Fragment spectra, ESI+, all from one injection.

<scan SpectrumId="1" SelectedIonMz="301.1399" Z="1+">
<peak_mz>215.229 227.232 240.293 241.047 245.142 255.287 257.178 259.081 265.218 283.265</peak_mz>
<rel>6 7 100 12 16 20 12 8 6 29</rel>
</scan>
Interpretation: Composition C16H22NaO4+; not identified further. This ion alone may not settle the call. Much of the strong signal is not assigned to this ion. It comes off at 5.0 min.

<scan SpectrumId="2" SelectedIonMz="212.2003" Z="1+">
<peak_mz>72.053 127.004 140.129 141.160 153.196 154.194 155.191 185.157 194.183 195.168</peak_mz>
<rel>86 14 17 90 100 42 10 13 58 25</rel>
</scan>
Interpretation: Best ion formula, uncertain: C13H26NO+. This scan alone may not settle the call. Much of the strong signal is not assigned to this ion. It comes off at 5.0 min.

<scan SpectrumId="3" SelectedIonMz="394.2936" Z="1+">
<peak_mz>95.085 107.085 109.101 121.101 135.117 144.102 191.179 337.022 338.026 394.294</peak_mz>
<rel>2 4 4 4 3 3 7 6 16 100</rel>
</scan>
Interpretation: Low-mass fragments fit 144.102 C7H14NO2+, 135.117 C10H15+, 121.101 C9H13+, 109.101 C8H13+, 107.085 C8H11+, 95.085 C7H11+. It comes off at 5.0 min.

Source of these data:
Source: Homo sapiens
MS platform: LTQ Velos ETD
Material: blood plasma
Clinical group: undiagnosed disease network participant (proband or relative)
Method: LC-MS/MS lipidomics positive mode
Project: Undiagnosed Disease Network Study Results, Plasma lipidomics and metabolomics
